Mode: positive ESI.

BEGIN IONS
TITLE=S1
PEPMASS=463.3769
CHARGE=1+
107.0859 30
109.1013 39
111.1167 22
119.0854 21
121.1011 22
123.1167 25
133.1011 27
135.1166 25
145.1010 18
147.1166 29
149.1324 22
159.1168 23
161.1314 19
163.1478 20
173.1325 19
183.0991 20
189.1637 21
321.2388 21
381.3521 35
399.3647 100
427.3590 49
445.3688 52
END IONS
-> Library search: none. No confident formula. Low-mass fragments fit 173.1325 C13H17+, 163.1478 C12H19+, 159.1168 C12H15+, 149.1324 C11H17+, 147.1166 C11H15+, 145.1010 C11H13+, 135.1166 C10H15+, 133.1011 C10H13+, 123.1167 C9H15+, 119.0854 C9H11+, 111.1167 C8H15+, 109.1013 C8H13+, 107.0859 C8H11+. Elutes at 6.9 min.

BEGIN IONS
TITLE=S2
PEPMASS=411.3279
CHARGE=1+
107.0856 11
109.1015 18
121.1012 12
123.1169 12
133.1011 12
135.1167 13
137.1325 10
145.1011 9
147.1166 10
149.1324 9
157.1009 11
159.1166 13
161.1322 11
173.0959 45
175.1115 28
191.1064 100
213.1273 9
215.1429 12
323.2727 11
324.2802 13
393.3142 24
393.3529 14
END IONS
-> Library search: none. No confident formula. Low-mass fragments fit 161.1322 C12H17+, 159.1166 C12H15+, 157.1009 C12H13+, 149.1324 C11H17+, 147.1166 C11H15+, 145.1011 C11H13+, 137.1325 C10H17+, 135.1167 C10H15+, 133.1011 C10H13+, 123.1169 C9H15+, 109.1015 C8H13+, 107.0856 C8H11+. Elutes at 6.9 min.

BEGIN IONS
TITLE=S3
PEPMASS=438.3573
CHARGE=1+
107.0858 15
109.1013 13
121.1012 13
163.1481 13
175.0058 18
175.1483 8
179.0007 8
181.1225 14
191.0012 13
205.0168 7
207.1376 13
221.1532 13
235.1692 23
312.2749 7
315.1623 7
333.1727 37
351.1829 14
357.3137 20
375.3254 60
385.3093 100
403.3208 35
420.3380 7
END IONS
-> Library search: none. No confident formula. Low-mass fragments fit 163.1481 C12H19+, 109.1013 C8H13+, 107.0858 C8H11+. Elutes at 6.9 min.

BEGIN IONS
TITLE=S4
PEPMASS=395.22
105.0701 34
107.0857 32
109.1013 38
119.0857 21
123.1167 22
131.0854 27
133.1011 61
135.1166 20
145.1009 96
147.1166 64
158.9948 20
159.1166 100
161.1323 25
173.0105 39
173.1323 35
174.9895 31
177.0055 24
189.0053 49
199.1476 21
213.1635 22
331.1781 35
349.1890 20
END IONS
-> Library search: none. No confident formula. Low-mass fragments fit 173.1323 C13H17+, 161.1323 C12H17+, 159.1166 C12H15+, 147.1166 C11H15+, 145.1009 C11H13+, 135.1166 C10H15+, 133.1011 C10H13+, 131.0854 C10H11+, 123.1167 C9H15+, 119.0857 C9H11+, 109.1013 C8H13+, 107.0857 C8H11+, 105.0701 C8H9+. Elutes at 7.0 min.

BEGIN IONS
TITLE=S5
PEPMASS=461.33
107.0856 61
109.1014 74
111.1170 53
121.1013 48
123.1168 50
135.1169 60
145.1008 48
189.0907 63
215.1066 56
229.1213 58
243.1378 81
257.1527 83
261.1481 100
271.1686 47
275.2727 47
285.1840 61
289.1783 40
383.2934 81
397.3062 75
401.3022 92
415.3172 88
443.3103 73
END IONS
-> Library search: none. No confident formula. Low-mass fragments fit 145.1008 C11H13+, 135.1169 C10H15+, 123.1168 C9H15+, 111.1170 C8H15+, 109.1014 C8H13+, 107.0856 C8H11+. Elutes at 7.0 min.

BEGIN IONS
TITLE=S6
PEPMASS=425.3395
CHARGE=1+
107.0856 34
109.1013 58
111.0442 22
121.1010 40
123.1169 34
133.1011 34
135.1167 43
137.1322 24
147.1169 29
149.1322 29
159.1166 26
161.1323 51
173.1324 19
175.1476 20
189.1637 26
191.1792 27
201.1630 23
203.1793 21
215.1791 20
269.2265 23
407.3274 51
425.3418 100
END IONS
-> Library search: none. No confident formula. Low-mass fragments fit 173.1324 C13H17+, 161.1323 C12H17+, 159.1166 C12H15+, 149.1322 C11H17+, 147.1169 C11H15+, 137.1322 C10H17+, 135.1167 C10H15+, 133.1011 C10H13+, 123.1169 C9H15+, 111.0442 C6H7O2+, 109.1013 C8H13+, 107.0856 C8H11+. Elutes at 7.0 min.

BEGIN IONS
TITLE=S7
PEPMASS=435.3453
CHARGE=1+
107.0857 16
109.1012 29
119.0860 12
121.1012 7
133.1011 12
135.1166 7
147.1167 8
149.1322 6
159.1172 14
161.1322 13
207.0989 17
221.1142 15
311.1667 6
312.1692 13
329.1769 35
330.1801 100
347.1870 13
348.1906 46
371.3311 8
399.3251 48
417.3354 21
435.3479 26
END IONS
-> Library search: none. No confident formula. Low-mass fragments fit 161.1322 C12H17+, 159.1172 C12H15+, 149.1322 C11H17+, 147.1167 C11H15+, 135.1166 C10H15+, 133.1011 C10H13+, 119.0860 C9H11+, 109.1012 C8H13+, 107.0857 C8H11+. Elutes at 7.0 min.

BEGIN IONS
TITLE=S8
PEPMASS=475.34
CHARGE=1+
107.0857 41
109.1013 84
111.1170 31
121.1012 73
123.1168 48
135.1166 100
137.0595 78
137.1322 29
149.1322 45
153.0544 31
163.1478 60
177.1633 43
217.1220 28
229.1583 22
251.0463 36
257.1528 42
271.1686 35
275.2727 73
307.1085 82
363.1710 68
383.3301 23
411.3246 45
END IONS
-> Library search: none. No confident formula. Low-mass fragments fit 163.1478 C12H19+, 153.0544 C8H9O3+, 149.1322 C11H17+, 137.1322 C10H17+, 135.1166 C10H15+, 123.1168 C9H15+, 111.1170 C8H15+, 109.1013 C8H13+, 107.0857 C8H11+. Elutes at 7.0 min.

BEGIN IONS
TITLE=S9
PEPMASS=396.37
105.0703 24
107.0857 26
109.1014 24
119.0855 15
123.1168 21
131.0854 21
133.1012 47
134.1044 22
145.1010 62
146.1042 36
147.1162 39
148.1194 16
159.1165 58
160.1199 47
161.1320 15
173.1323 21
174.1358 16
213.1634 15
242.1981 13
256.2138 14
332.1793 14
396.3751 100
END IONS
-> Composition C29H47+; not identified further. Likely class: Steroids and steroid derivatives. The selected precursor is its M+1 isotope peak. Confidence 0.95. Elutes at 7.0 min.

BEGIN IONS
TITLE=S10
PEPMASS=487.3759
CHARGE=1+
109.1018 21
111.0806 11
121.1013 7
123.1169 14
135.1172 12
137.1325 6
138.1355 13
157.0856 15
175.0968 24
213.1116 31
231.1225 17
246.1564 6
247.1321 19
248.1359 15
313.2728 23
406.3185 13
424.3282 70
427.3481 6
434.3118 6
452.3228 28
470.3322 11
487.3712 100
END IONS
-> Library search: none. No confident formula. Low-mass fragments fit 157.0856 C8H13O3+, 137.1325 C10H17+, 135.1172 C10H15+, 123.1169 C9H15+, 111.0806 C7H11O+. Elutes at 7.0 min.

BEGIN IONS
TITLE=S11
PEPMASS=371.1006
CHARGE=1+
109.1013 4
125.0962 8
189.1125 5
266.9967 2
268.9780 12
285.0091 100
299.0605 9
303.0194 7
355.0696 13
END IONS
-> Reads as siloxane background ion. Confidence 0.95. Elutes at 7.0 min.

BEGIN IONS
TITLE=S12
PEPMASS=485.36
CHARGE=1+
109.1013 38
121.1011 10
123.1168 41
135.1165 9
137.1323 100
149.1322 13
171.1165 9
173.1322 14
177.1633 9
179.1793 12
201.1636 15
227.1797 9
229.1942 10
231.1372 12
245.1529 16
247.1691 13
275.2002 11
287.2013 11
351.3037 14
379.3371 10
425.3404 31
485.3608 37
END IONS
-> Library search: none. No confident formula. Low-mass fragments fit 173.1322 C13H17+, 171.1165 C13H15+, 149.1322 C11H17+, 137.1323 C10H17+, 135.1165 C10H15+, 123.1168 C9H15+, 109.1013 C8H13+. Elutes at 7.0 min.

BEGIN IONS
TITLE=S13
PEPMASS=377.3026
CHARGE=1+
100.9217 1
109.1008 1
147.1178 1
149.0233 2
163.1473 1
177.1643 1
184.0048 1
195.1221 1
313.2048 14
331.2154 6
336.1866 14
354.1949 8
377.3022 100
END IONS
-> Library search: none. No confident formula. Low-mass fragments fit 163.1473 C12H19+, 109.1008 C8H13+. Elutes at 7.0 min.

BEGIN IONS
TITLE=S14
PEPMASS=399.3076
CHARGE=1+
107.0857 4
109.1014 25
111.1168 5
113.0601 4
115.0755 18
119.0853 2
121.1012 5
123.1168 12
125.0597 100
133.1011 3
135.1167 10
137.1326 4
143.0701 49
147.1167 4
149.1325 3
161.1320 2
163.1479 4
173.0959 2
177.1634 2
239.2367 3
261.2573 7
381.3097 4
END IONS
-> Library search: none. No confident formula. Low-mass fragments fit 143.0701 C7H11O3+, 135.1167 C10H15+, 125.0597 C7H9O2+, 123.1168 C9H15+, 115.0755 C6H11O2+, 109.1014 C8H13+. Elutes at 7.0 min.

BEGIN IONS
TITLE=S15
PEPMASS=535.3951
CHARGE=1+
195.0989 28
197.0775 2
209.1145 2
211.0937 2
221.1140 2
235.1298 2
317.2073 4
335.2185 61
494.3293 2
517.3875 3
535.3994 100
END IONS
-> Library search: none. No confident formula. Elutes at 7.0 min.

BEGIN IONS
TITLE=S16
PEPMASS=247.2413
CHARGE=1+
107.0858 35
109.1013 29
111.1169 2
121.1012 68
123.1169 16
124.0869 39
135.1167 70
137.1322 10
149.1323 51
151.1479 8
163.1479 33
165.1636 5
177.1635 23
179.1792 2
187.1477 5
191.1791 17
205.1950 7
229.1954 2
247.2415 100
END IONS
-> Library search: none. No confident formula. Low-mass fragments fit 165.1636 C12H21+, 163.1479 C12H19+, 151.1479 C11H19+, 149.1323 C11H17+, 137.1322 C10H17+, 135.1167 C10H15+, 123.1169 C9H15+, 109.1013 C8H13+, 107.0858 C8H11+. Elutes at 7.0 min.

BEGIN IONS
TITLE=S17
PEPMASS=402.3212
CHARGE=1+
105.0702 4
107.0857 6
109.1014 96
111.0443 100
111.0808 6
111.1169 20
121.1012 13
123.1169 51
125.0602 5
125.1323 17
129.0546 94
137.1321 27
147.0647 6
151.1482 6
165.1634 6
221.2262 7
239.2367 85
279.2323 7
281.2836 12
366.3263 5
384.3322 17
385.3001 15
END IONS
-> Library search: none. No confident formula. Low-mass fragments fit 165.1634 C12H21+, 151.1482 C11H19+, 137.1321 C10H17+, 129.0546 C6H9O3+, 125.1323 C9H17+, 123.1169 C9H15+, 111.1169 C8H15+, 111.0808 C7H11O+, 111.0443 C6H7O2+, 109.1014 C8H13+, 107.0857 C8H11+. Elutes at 7.0 min.

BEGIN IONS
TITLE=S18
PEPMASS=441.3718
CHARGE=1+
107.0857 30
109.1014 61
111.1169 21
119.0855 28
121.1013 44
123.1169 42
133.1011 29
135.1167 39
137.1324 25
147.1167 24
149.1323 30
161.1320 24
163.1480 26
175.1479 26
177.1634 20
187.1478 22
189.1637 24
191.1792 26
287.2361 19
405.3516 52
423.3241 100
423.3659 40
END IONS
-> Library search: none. No confident formula. Low-mass fragments fit 163.1480 C12H19+, 161.1320 C12H17+, 149.1323 C11H17+, 147.1167 C11H15+, 137.1324 C10H17+, 135.1167 C10H15+, 133.1011 C10H13+, 123.1169 C9H15+, 119.0855 C9H11+, 111.1169 C8H15+, 109.1014 C8H13+, 107.0857 C8H11+. Elutes at 7.0 min.

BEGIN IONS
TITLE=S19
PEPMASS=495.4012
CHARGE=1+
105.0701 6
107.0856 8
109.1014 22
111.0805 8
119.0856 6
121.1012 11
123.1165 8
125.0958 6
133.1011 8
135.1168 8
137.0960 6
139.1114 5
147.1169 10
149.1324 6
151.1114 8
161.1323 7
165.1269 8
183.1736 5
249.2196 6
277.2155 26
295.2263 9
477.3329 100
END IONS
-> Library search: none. No confident formula. Low-mass fragments fit 161.1323 C12H17+, 151.1114 C10H15O+, 149.1324 C11H17+, 147.1169 C11H15+, 137.0960 C9H13O+, 135.1168 C10H15+, 133.1011 C10H13+, 125.0958 C8H13O+, 123.1165 C9H15+, 119.0856 C9H11+, 111.0805 C7H11O+, 109.1014 C8H13+, 107.0856 C8H11+, 105.0701 C8H9+. Elutes at 7.1 min.

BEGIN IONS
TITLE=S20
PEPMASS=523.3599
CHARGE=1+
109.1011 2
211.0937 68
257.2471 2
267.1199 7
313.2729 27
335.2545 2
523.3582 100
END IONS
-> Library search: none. No confident formula. Elutes at 7.1 min.

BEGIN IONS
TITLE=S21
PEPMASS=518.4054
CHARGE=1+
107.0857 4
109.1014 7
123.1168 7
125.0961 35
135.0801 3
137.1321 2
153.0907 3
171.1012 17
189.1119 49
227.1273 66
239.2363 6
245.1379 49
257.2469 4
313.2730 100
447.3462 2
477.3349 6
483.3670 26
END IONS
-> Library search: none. No confident formula. Low-mass fragments fit 125.0961 C8H13O+, 123.1168 C9H15+, 109.1014 C8H13+. Elutes at 7.1 min.

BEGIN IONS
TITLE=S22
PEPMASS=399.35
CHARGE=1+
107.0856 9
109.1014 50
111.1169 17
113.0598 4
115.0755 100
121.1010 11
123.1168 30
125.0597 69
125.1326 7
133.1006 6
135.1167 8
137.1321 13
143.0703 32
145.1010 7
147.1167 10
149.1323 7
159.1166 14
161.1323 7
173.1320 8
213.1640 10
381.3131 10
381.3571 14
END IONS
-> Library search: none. No confident formula. Low-mass fragments fit 173.1320 C13H17+, 161.1323 C12H17+, 159.1166 C12H15+, 149.1323 C11H17+, 147.1167 C11H15+, 145.1010 C11H13+, 143.0703 C7H11O3+, 137.1321 C10H17+, 135.1167 C10H15+, 133.1006 C10H13+, 125.1326 C9H17+, 125.0597 C7H9O2+, 123.1168 C9H15+, 115.0755 C6H11O2+, 111.1169 C8H15+, 109.1014 C8H13+, 107.0856 C8H11+. Elutes at 7.1 min.

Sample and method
Organisms in the study include: Homo sapiens, Felis catus
Mass spectrometer: qExactive
Extract: 70% methanol swab extract
Method: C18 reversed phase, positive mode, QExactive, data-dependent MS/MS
Dataset: Fermentation Festival Samples GNPS
MassIVE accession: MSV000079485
